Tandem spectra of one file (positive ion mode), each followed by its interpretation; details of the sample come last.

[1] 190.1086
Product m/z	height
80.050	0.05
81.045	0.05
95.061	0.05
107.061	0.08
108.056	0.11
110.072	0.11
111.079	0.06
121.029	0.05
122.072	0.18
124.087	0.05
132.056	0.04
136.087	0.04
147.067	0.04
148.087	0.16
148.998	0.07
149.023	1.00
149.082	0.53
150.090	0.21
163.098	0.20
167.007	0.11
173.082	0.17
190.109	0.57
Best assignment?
Composition C9H12N5+; not identified further. RT 12.3 min.
Fragment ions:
- 80.050 = C5H6N+
- 81.045 = C4H5N2+
- 95.061 = C5H7N2+ (loss of C4H5N3)
- 107.061 = C6H7N2+ (loss of C3H5N3)
- 108.056 = C5H6N3+ (loss of C4H6N2)
- 110.072 = C5H8N3+ (loss of C4H4N2)
- 122.072 = C6H8N3+ (loss of C3H4N2)
- 124.087 = C6H10N3+ (loss of C3H2N2)
- 132.056 = C7H6N3+ (loss of C2H6N2)
- 136.087 = C7H10N3+ (loss of C2H2N2)
- 148.087 = C8H10N3+ (loss of CH2N2)
- 149.082 = C7H9N4+ (loss of C2H3N)
- 150.090 = C7H10N4+•
- 163.098 = C8H11N4+ (loss of HCN)
- 173.082 = C9H9N4+ (loss of NH3)
- 190.109 = precursor

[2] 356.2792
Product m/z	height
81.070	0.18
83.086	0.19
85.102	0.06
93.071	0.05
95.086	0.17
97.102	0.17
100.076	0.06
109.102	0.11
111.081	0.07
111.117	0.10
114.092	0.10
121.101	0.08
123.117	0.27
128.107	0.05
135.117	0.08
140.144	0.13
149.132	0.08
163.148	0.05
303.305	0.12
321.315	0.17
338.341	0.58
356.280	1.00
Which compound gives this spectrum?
Ion formula probably C20H38NO4+. RT 12.3 min.
Fragment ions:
- 81.070 = C6H9+
- 83.086 = C6H11+
- 85.102 = C6H13+
- 93.071 = C7H9+
- 95.086 = C7H11+
- 97.102 = C7H13+
- 100.076 = C5H10NO+
- 109.102 = C8H13+
- 111.081 = C7H11O+
- 111.117 = C8H15+
- 114.092 = C6H12NO+
- 121.101 = C9H13+
- 123.117 = C9H15+
- 128.107 = C7H14NO+
- 135.117 = C10H15+
- 140.144 = C9H18N+
- 149.132 = C11H17+
- 163.148 = C12H19+
- 356.280 = precursor

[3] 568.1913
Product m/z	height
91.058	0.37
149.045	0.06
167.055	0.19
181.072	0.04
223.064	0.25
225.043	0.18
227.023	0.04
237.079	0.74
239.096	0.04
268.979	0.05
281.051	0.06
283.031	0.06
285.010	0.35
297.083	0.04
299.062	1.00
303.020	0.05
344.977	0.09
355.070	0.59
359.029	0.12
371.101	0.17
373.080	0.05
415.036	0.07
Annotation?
Reads as siloxane background ion. RT 12.3 min.

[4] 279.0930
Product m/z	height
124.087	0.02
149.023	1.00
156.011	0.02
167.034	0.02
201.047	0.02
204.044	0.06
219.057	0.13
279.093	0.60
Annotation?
Ion formula probably C18H16OP+. This spectrum alone may not be enough to confirm it. Some main peaks are unassigned, so the spectrum may be mixed. RT 12.4 min.

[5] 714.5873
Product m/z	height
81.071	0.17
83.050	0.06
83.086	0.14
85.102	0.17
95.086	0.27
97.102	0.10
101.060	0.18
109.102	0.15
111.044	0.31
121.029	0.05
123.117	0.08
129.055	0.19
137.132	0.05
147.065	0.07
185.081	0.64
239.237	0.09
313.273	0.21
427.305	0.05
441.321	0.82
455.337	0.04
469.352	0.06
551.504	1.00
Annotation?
Ion formula probably C41H80NO8+. RT 12.4 min.
Fragment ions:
- 81.071 = C6H9+
- 83.050 = C5H7O+
- 83.086 = C6H11+
- 85.102 = C6H13+
- 95.086 = C7H11+
- 97.102 = C7H13+
- 101.060 = C5H9O2+
- 109.102 = C8H13+
- 111.044 = C6H7O2+
- 121.029 = C7H5O2+
- 123.117 = C9H15+
- 129.055 = C6H9O3+
- 137.132 = C10H17+
- 147.065 = C6H11O4+
- 185.081 = C9H13O4+
- 239.237 = C16H31O+
- 313.273 = C19H37O3+
- 427.305 = C24H43O6+
- 441.321 = C25H45O6+
- 455.337 = C26H47O6+
- 469.352 = C27H49O6+
- 551.504 = C35H67O4+

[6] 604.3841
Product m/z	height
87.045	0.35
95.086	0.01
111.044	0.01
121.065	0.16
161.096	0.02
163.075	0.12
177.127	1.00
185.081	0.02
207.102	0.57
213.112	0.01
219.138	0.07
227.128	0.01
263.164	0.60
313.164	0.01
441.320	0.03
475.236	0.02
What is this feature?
[M+NH4]+ of C34H50O8, probably Cc1cc(CCC(=O)OCCOCCOCCOC(=O)CCc2cc(C)c(O)c(C(C)(C)C)c2)cc(C(C)(C)C)c1O. RT 12.5 min.
Fragment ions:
- 87.045 = C4H7O2+
- 121.065 = C8H9O+
- 163.075 = C10H11O2+
- 177.127 = C12H17O+ (*Cc1cc(C)c(O)c(C(C)(C)C)c1)
- 207.102 = C12H15O3+
- 219.138 = C14H19O2+ (*C(=O)CCc1cc(C)c(O)c(C(C)(C)C)c1)
- 263.164 = C16H23O3+ (*CCOC(=O)CCc1cc(C)c(O)c(C(C)(C)C)c1)
Possible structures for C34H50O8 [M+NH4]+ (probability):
- Cc1cc(CCC(=O)OCCOCCOCCOC(=O)CCc2cc(C)c(O)c(C(C)(C)C)c2)cc(C(C)(C)C)c1O: 0.85
- other: 0.15

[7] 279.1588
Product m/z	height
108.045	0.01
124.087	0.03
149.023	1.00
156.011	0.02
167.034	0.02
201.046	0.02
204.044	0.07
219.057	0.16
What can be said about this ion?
Likely Dibutyl phthalate, CCCCOC(=O)c1ccccc1C(=O)OCCCC or a close isomer (C16H22O4, [M+H]+). Class: Benzene and substituted derivatives. This scan alone may not settle the call. RT 12.5 min.
Fragment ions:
- 149.023 = C8H5O3+
Possible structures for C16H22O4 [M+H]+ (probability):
- Dibutyl phthalate, CCCCOC(=O)c1ccccc1C(=O)OCCCC: 0.76
- Diisobutyl phthalate, CC(C)COC(=O)c1ccccc1C(=O)OCC(C)C: 0.05
- other: 0.19

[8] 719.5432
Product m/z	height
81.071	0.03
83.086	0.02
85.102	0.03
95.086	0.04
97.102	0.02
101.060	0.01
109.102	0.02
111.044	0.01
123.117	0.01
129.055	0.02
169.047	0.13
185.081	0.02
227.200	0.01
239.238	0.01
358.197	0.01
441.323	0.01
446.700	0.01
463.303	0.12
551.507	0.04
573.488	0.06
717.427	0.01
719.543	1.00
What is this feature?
Ion formula probably C41H76NaO8+. RT 12.6 min.
Fragment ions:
- 81.071 = C6H9+
- 83.086 = C6H11+
- 85.102 = C6H13+
- 95.086 = C7H11+
- 97.102 = C7H13+
- 101.060 = C5H9O2+
- 109.102 = C8H13+
- 111.044 = C6H7O2+
- 123.117 = C9H15+
- 129.055 = C6H9O3+
- 169.047 = C6H10NaO4+
- 185.081 = C9H13O4+
- 227.200 = C14H27O2+
- 239.238 = C16H31O+
- 441.323 = C25H45O6+
- 463.303 = C25H44NaO6+
- 551.507 = C35H67O4+
- 573.488 = C35H66NaO4+
- 719.543 = precursor

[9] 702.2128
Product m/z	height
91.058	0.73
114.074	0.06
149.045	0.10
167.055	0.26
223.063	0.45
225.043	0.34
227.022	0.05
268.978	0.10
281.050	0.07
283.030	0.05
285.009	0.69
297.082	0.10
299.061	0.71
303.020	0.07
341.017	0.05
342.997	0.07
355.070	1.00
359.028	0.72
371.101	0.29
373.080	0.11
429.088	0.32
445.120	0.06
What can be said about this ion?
Reads as siloxane background ion. RT 12.6 min.

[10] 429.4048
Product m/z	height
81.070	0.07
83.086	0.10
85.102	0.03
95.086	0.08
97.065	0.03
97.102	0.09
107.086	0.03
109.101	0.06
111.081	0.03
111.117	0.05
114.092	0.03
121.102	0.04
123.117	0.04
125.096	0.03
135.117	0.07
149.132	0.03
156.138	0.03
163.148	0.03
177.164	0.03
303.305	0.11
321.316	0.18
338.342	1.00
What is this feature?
Ion formula probably C25H53N2O3+. RT 12.7 min.
Fragment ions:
- 81.070 = C6H9+
- 83.086 = C6H11+
- 95.086 = C7H11+
- 97.102 = C7H13+
- 109.101 = C8H13+
- 111.117 = C8H15+
- 135.117 = C10H15+
- 303.305 = C22H39+
- 321.316 = C22H41O+
- 338.342 = C22H44NO+ (loss of C3H9NO2)

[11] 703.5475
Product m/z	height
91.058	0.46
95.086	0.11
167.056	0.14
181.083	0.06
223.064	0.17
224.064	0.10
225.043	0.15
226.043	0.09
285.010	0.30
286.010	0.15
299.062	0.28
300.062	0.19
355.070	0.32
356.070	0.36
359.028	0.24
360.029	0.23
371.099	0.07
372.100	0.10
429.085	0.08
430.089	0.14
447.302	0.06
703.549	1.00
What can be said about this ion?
Ion formula probably C41H76NaO7+. This ion alone may not settle the call. RT 12.7 min.

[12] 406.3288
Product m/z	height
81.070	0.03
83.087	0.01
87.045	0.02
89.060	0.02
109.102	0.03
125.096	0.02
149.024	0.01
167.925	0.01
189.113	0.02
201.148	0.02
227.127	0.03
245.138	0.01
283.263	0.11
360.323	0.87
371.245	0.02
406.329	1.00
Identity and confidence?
Ion formula probably C23H45NNaO3+. This ion alone may not settle the call. RT 12.8 min.
Fragment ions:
- 360.323 = C22H43NNaO+ (loss of CH2O2)
- 406.329 = precursor

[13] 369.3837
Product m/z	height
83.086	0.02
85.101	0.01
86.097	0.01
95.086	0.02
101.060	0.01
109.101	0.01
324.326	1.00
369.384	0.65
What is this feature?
Likely Stearamidopropyl dimethylamine, CCCCCCCCCCCCCCCCCC(=O)NCCCN(C)C or a close isomer (C23H48N2O, [M+H]+). RT 12.8 min.
Fragment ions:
- 324.326 = C21H42NO+ (loss of C2H7N)
- 369.384 = precursor
Possible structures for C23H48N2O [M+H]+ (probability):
- Stearamidopropyl dimethylamine, CCCCCCCCCCCCCCCCCC(=O)NCCCN(C)C: 0.81
- other: 0.19

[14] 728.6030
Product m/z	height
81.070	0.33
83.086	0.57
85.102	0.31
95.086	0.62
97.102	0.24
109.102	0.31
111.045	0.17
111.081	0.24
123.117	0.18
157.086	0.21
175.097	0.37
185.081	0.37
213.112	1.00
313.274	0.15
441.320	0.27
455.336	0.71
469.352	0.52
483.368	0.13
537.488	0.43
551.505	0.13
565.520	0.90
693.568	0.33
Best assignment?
Ion formula probably C42H82NO8+. RT 12.9 min.
Fragment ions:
- 81.070 = C6H9+
- 83.086 = C6H11+
- 85.102 = C6H13+
- 95.086 = C7H11+
- 97.102 = C7H13+
- 109.102 = C8H13+
- 111.045 = C6H7O2+
- 111.081 = C7H11O+
- 123.117 = C9H15+
- 157.086 = C8H13O3+
- 175.097 = C8H15O4+
- 185.081 = C9H13O4+
- 213.112 = C11H17O4+
- 313.274 = C19H37O3+
- 441.320 = C25H45O6+
- 455.336 = C26H47O6+
- 469.352 = C27H49O6+
- 483.368 = C28H51O6+
- 537.488 = C34H65O4+
- 551.505 = C35H67O4+
- 565.520 = C36H69O4+
- 693.568 = C42H77O7+ (loss of H2O + NH3)

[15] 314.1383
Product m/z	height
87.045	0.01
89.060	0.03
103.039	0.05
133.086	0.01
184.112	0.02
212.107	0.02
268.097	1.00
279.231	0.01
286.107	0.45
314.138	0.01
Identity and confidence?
[M+H]+ of C18H19NO4, probably Coumarin 314, CCOC(=O)c1cc2cc3c4c(c2oc1=O)CCCN4CCC3. Class: Coumarins and derivatives. RT 12.9 min.
Fragment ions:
- 103.039 = C4H7O3+
- 268.097 = C16H14NO3+ (loss of C2H6O)
- 286.107 = C16H16NO4+ (loss of C2H4)
- 314.138 = precursor
Possible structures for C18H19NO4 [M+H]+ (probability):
- Coumarin 314, CCOC(=O)c1cc2cc3c4c(c2oc1=O)CCCN4CCC3: 0.89
- other: 0.11

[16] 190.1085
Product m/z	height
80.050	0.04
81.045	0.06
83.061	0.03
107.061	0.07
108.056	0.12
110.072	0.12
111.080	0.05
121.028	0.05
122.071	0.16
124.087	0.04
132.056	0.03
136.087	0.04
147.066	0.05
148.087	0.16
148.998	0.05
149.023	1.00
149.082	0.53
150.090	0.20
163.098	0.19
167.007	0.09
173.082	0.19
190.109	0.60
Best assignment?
Composition C9H12N5+; not identified further. RT 12.9 min.
Fragment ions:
- 81.045 = C4H5N2+
- 107.061 = C6H7N2+ (loss of C3H5N3)
- 108.056 = C5H6N3+ (loss of C4H6N2)
- 110.072 = C5H8N3+ (loss of C4H4N2)
- 122.071 = C6H8N3+ (loss of C3H4N2)
- 136.087 = C7H10N3+ (loss of C2H2N2)
- 147.066 = C7H7N4+ (loss of C2H5N)
- 148.087 = C8H10N3+ (loss of CH2N2)
- 149.082 = C7H9N4+ (loss of C2H3N)
- 150.090 = C7H10N4+•
- 163.098 = C8H11N4+ (loss of HCN)
- 173.082 = C9H9N4+ (loss of NH3)
- 190.109 = precursor

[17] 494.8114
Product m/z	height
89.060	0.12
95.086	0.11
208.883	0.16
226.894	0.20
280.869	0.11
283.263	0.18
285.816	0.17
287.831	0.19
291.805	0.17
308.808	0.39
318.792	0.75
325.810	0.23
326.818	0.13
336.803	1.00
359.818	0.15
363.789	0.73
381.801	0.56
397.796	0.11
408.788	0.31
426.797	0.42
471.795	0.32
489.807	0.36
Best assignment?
Reads as inorganic or metal-containing ion. RT 13.0 min.

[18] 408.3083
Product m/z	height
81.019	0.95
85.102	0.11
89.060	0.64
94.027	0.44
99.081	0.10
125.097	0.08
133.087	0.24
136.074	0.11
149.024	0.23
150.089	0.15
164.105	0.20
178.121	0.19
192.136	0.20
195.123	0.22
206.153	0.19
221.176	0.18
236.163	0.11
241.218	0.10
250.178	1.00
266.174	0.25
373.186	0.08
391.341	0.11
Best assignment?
Ion formula probably C22H43NNaO4+. RT 13.0 min.
Fragment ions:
- 81.019 = CH5O4+
- 85.102 = C6H13+
- 94.027 = C3H5NNaO+
- 99.081 = C6H11O+
- 125.097 = C8H13O+
- 136.074 = C6H11NNaO+
- 150.089 = C7H13NNaO+
- 164.105 = C8H15NNaO+
- 178.121 = C9H17NNaO+
- 192.136 = C10H19NNaO+
- 206.153 = C11H21NNaO+
- 221.176 = C11H25O4+
- 236.163 = C12H23NNaO2+
- 241.218 = C15H29O2+
- 250.178 = C13H25NNaO2+
- 266.174 = C13H25NNaO3+

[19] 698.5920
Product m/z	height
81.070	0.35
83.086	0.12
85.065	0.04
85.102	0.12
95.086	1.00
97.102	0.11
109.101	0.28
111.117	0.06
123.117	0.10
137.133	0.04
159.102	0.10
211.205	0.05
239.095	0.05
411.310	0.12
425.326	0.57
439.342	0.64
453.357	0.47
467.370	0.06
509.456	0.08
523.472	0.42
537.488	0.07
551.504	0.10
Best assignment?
Ion formula probably C41H80NO7+. RT 13.1 min.
Fragment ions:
- 81.070 = C6H9+
- 83.086 = C6H11+
- 85.065 = C5H9O+
- 85.102 = C6H13+
- 95.086 = C7H11+
- 97.102 = C7H13+
- 109.101 = C8H13+
- 111.117 = C8H15+
- 123.117 = C9H15+
- 137.133 = C10H17+
- 159.102 = C8H15O3+
- 211.205 = C14H27O+
- 411.310 = C24H43O5+
- 425.326 = C25H45O5+
- 439.342 = C26H47O5+
- 453.357 = C27H49O5+
- 509.456 = C32H61O4+
- 523.472 = C33H63O4+
- 537.488 = C34H65O4+
- 551.504 = C35H67O4+

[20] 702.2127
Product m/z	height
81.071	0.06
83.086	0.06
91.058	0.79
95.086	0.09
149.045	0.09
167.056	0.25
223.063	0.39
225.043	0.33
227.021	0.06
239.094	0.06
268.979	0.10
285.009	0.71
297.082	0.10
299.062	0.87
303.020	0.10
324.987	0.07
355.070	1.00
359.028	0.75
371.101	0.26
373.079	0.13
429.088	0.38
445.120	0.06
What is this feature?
Reads as siloxane background ion. RT 13.1 min.

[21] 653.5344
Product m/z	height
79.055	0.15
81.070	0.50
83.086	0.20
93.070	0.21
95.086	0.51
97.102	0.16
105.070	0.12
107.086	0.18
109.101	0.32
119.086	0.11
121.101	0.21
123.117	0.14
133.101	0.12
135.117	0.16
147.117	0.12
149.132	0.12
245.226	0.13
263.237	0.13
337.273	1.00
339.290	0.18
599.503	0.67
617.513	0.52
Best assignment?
Ion formula probably C39H73O7+. RT 13.2 min.
Fragment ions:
- 79.055 = C6H7+
- 81.070 = C6H9+
- 83.086 = C6H11+
- 93.070 = C7H9+
- 95.086 = C7H11+
- 97.102 = C7H13+
- 105.070 = C8H9+
- 107.086 = C8H11+
- 109.101 = C8H13+
- 119.086 = C9H11+
- 121.101 = C9H13+
- 123.117 = C9H15+
- 133.101 = C10H13+
- 135.117 = C10H15+
- 147.117 = C11H15+
- 149.132 = C11H17+
- 245.226 = C18H29+
- 263.237 = C18H31O+
- 337.273 = C21H37O3+
- 339.290 = C21H39O3+
- 599.503 = C39H67O4+ (loss of 3 H2O)
- 617.513 = C39H69O5+ (loss of 2 H2O)

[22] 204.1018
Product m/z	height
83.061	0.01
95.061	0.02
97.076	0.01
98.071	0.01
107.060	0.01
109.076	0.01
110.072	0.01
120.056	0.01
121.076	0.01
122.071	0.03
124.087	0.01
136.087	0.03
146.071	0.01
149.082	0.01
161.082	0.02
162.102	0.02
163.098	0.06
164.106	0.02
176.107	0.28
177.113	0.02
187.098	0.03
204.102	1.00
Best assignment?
Ion formula probably C12H14NO2+. RT 13.2 min.
Fragment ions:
- 176.107 = C11H14NO+ (loss of CO)
- 204.102 = precursor

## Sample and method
Acquired on: Q Exactive
Preparation in this study: PPL solid-phase extracts of seawater, native spray infusion with iron addition, Q Exactive mass spectrometer.
Method: native spray with iron addition, Q Exactive
Run type: pooled QC
Project: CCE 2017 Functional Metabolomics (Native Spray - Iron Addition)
